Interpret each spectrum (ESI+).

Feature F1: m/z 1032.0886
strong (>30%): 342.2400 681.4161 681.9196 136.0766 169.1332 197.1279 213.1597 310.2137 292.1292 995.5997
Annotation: Low-mass fragments fit 169.1332 C9H17N2O+. Observed at 315 s.

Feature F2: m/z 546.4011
strong (>30%): 247.2056 [C17H27O+] 291.2303 133.0857 165.0906 [C10H13O2+] 121.0647 [C8H9O+] 177.1115 529.3752 [C29H53O8+ (NH3 lost)]
medium (5-30%): 403.2309 89.0596 292.2346
Annotation: [M+NH4]+ of C29H52O8; a weak lead is CCCCCCCCCc1ccc(OCCOCCOCCOCCOCCOCCOCCO)cc1 or something close to it. Likely class: Benzene and substituted derivatives. Observed at 459 s.
Chance of each structure for C29H52O8 [M+NH4]+: 22% CCCCCCCCCc1ccc(OCCOCCOCCOCCOCCOCCOCCO)cc1 | 18% CCCCCCC(C)(C)c1ccc(OCCOCCOCCOCCOCCOCCOCCO)cc1 | 60% other

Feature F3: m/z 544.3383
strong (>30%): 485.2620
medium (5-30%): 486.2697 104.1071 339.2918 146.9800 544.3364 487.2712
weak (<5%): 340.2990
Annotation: The ion is C26H52NNaO7P+. Observed at 432 s.

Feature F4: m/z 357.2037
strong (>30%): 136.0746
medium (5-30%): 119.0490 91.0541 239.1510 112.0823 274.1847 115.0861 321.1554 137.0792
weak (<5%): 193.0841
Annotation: Low-mass fragments fit 115.0861 C5H11N2O+, 91.0541 C7H7+. Commonly read as 91.0541 (benzyl or tropylium), though other structures fit. Ranked ion formulas (unconfirmed): C18H25N6O2+ (score 0.19, explains 65%). Observed at 210 s.

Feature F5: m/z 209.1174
strong (>30%): 153.0543 [C8H9O3+ (C4H8 lost)]
medium (5-30%): 168.0786 [C9H12O3+•] 125.0599 [C7H9O2+ (C5H8O lost)] 110.0353 [C6H6O2+•] 119.0492 [C8H7O+ (C4H10O2 lost)] 151.0755 [C9H11O2+ (C3H6O lost)] 93.0355 179.0707 [C10H11O3+ (C2H6 lost)] 194.0900 131.0496 [C9H7O+ (C3H10O2 lost)]
Annotation: The ion is C12H17O3+. Likely class: Phenol ethers. Observed at 349 s.

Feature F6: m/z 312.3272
strong (>30%): 312.3268 [C20H42NO+ precursor]
medium (5-30%): 88.0752 [C4H10NO+]
weak (<5%): 310.3109
Annotation: Ion C20H42NO+, likely [M+H]+ of C20H41NO; structure open. Observed at 563 s.
Chance of each structure for C20H41NO [M+H]+: 34% 4-hexadecylmorpholine, CCCCCCCCCCCCCCCCN1CCOCC1 | 66% other

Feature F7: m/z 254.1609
strong (>30%): 195.1128 [C10H15N2O2+ (CH5N3 lost)]
medium (5-30%): 167.1174 [C9H15N2O+ (C2H5N3O lost)] 125.0702 [C6H9N2O+] 254.1614 [C11H20N5O2+ precursor] 196.1151
weak (<5%): 98.0601 [C5H8NO+] 194.1277 168.1222 154.0733
Annotation: [M+H]+ of C11H19N5O2; a weak lead is Verpacamide A, NC(N)=NCCCC1NC(=O)C2CCCN2C1=O or something close to it. Likely class: Carboxylic acids and derivatives. Observed at 24 s.
Chance of each structure for C11H19N5O2 [M+H]+: 58% Verpacamide A, NC(N)=NCCCC1NC(=O)C2CCCN2C1=O | 42% other

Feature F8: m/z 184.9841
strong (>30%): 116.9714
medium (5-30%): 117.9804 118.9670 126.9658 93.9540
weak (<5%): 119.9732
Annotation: Likely inorganic or metal-containing ion. Observed at 736 s.

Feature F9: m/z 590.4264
strong (>30%): 291.2325 [C19H31O2+] 247.2059 [C17H27O+] 133.0855 573.3983 [C31H57O9+ (NH3 lost)] 89.0601 177.1127 165.0910 [C10H13O2+]
medium (5-30%): 447.2584 [C22H39O9+] 248.2098 121.0651 [C8H9O+]
Annotation: [M+NH4]+ of C31H56O9; a weak lead is CCCCCCCCCc1ccc(OCCOCCOCCOCCOCCOCCOCCOCCO)cc1 or something close to it. Likely class: Benzene and substituted derivatives. Observed at 458 s.
Chance of each structure for C31H56O9 [M+NH4]+: 19% CCCCCCC(C)(C)c1ccc(OCCOCCOCCOCCOCCOCCOCCOCCO)cc1 | 19% CCCCCCCCCc1ccc(OCCOCCOCCOCCOCCOCCOCCOCCO)cc1 | 62% other

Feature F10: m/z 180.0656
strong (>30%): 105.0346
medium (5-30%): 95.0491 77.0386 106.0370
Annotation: The ion is C9H10NO3+. A better scan would help confirm this. Observed at 87 s.

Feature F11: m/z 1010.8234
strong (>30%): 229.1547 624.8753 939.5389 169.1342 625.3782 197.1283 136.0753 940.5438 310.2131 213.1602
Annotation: Low-mass fragments fit 136.0753 C8H10NO+. Commonly read as 136.0753 (tyrosine immonium), though other structures fit. Observed at 307 s.

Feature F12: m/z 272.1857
strong (>30%): 195.1380 [C12H19O2+ (C2H7NO2 lost)] 149.1335 [C11H17+]
medium (5-30%): 151.1482 [C11H19+] 109.1015 [C8H13+] 139.0739 137.0934 135.0796 [C9H11O+] 167.1448 193.1596 [C13H21O+ (CH5NO3 lost)] 125.0911
Annotation: Ion C14H26NO4+, likely [M+NH4]+ of C14H22O4; structure open. A better scan would help confirm this. Observed at 331 s.

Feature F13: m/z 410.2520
strong (>30%): 410.2517 [C20H37NNaO6+ precursor]
medium (5-30%): 335.2207 [C20H31O4+ (H6NNaO2 lost)] 353.2304 [C18H34NaO5+ (C2H3NO lost)] 280.1233
Annotation: Best ion formula, uncertain: C20H37NNaO6+. Observed at 321 s.

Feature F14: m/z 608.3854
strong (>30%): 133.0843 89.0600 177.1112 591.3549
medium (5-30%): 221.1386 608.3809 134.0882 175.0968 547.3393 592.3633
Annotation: The ion is C26H58NO14+. A better scan would help confirm this. Observed at 233 s.

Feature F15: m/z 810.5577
strong (>30%): 133.0860 [C6H13O3+] 810.5559 [C41H80NO14+ precursor] 291.2314 [C19H31O2+] 247.2075 177.1120 [C8H17O4+] 89.0598 [C4H9O2+] 793.5295 [C41H77O14+ (NH3 lost)]
medium (5-30%): 165.0899 335.2590 [C21H35O3+] 794.5375
Annotation: Tentatively CCCCCCCCCc1ccc(OCCOCCOCCOCCOCCOCCOCCOCCOCCOCCOCCOCCOCCO)cc1 (C41H76O14, [M+NH4]+). Observed at 454 s.

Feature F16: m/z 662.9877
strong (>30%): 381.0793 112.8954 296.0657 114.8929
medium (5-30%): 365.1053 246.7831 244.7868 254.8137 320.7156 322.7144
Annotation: Likely inorganic or metal-containing ion. Observed at 14 s.

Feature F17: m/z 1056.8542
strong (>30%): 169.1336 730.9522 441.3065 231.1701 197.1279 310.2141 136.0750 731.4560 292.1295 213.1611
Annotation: Low-mass fragments fit 169.1336 C9H17N2O+. Observed at 318 s.

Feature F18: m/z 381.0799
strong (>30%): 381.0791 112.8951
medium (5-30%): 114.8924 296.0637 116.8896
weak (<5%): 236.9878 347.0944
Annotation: Likely inorganic or metal-containing ion. Observed at 15 s.

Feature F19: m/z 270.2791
strong (>30%): 270.2798 [C17H36NO+ precursor]
medium (5-30%): 102.0914 [C5H12NO+] 228.2347
Annotation: Ion C17H36NO+, likely [M+H]+ of C17H35NO; structure open. Likely class: Fatty Acyls. A better scan would help confirm this. Observed at 514 s.
Chance of each structure for C17H35NO [M+H]+: 6% N-propyltetradecanamide, CCCCCCCCCCCCCC(=O)NCCC | 4% N,N-dimethylpentadecanamide, CCCCCCCCCCCCCCC(=O)N(C)C | 90% other

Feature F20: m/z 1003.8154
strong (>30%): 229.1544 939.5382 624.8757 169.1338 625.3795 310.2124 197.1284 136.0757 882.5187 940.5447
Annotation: Low-mass fragments fit 169.1338 C9H17N2O+, 136.0757 C8H10NO+. Commonly read as 136.0757 (tyrosine immonium), though other structures fit. Observed at 307 s.

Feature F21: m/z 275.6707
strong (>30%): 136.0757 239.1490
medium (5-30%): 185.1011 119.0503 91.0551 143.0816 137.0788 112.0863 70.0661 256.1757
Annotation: Unknown. Observed at 191 s.

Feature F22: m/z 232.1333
strong (>30%): 204.1018 [C12H14NO2+ (C2H4 lost)] 189.0784 [C11H11NO2+•]
medium (5-30%): 232.1328 [C14H18NO2+ precursor] 175.0988 [C11H13NO+•] 176.1064 [C11H14NO+ (C3H4O lost)] 205.1055 161.0824 158.0969 [C11H12N+ (C3H6O2 lost)] 162.0914 [C10H12NO+ (C4H6O lost)] 135.1030
Annotation: Ion C14H18NO2+, likely [M+H]+ of C14H17NO2; structure open. Observed at 315 s.
Chance of each structure for C14H17NO2 [M+H]+: 17% 6-ethoxy-2,2,4-trimethylquinolin-8-one, CCOC1=CC(=O)C2=NC(C)(C)C=C(C)C2=C1 | 83% other

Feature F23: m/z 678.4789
strong (>30%): 291.2324 [C19H31O2+] 133.0854 [C6H13O3+] 247.2056 [C17H27O+] 678.4764 [C35H68NO11+ precursor] 177.1113 [C8H17O4+] 661.4524 [C35H65O11+ (NH3 lost)]
medium (5-30%): 89.0601 [C4H9O2+] 165.0916 [C10H13O2+] 292.2359 662.4535
Annotation: [M+NH4]+ of C35H64O11; a weak lead is CCCCCCCCCc1ccc(OCCOCCOCCOCCOCCOCCOCCOCCOCCOCCO)cc1 or something close to it. Observed at 456 s.
Chance of each structure for C35H64O11 [M+NH4]+: 27% CCCCCCCCCc1ccc(OCCOCCOCCOCCOCCOCCOCCOCCOCCOCCO)cc1 | 16% CCCCCCC(C)(C)c1ccc(OCCOCCOCCOCCOCCOCCOCCOCCOCCOCCO)cc1 | 4% CC(C)CC(C)CC(C)c1ccc(OCCOCCOCCOCCOCCOCCOCCOCCOCCOCCO)cc1 | 53% other

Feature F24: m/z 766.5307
strong (>30%): 291.2327 [C19H31O2+] 133.0855 [C6H13O3+] 766.5299 [C39H76NO13+ precursor] 247.2053 [C17H27O+] 177.1116 [C8H17O4+] 89.0603 [C4H9O2+] 749.5064 [C39H73O13+ (NH3 lost)]
medium (5-30%): 292.2346 335.2577 [C21H35O3+] 750.5095
Annotation: Best ion formula, uncertain: C39H76NO13+. Observed at 456 s.
Chance of each structure for C39H72O13 [M+NH4]+: 48% CCCCCCCCCc1ccc(OCCOCCOCCOCCOCCOCCOCCOCCOCCOCCOCCOCCO)cc1 | 52% other

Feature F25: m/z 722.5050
strong (>30%): 133.0855 [C6H13O3+] 291.2321 [C19H31O2+] 247.2057 [C17H27O+] 722.5058 [C37H72NO12+ precursor] 177.1112 [C8H17O4+] 89.0603 [C4H9O2+]
medium (5-30%): 705.4803 [C37H69O12+ (NH3 lost)] 292.2363 335.2588 [C21H35O3+] 248.2078
Annotation: [M+NH4]+ of C37H68O12; a weak lead is CCCCCCCCCc1ccc(OCCOCCOCCOCCOCCOCCOCCOCCOCCOCCOCCO)cc1 or something close to it. Observed at 455 s.
Chance of each structure for C37H68O12 [M+NH4]+: 27% CCCCCCCCCc1ccc(OCCOCCOCCOCCOCCOCCOCCOCCOCCOCCOCCO)cc1 | 14% CCCCCCC(C)(C)c1ccc(OCCOCCOCCOCCOCCOCCOCCOCCOCCOCCOCCO)cc1 | 3% CCC(C)CCC(CC)c1ccc(OCCOCCOCCOCCOCCOCCOCCOCCOCCOCCOCCO)cc1 | 56% other

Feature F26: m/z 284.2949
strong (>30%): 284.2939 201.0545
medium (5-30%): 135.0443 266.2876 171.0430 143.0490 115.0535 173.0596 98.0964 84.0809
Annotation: Ion C18H38NO+, likely [M+H]+ of C18H37NO; structure open. Observed at 585 s.

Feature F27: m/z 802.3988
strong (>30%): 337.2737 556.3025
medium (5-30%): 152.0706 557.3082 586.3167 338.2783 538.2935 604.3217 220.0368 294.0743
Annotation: Low-mass fragments fit 152.0706 C8H10NO2+. Observed at 386 s.

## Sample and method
Source given for the study: food metagenome
Mass spectrometer: maXis
Preparation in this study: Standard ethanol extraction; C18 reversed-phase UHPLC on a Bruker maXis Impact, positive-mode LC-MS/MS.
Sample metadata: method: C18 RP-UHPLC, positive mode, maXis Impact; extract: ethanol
Study: GFOP - Food - Plate10 complex condiments
Tags: Global FoodOmics, GFOP, food, complex, condiment, metabolome
MassIVE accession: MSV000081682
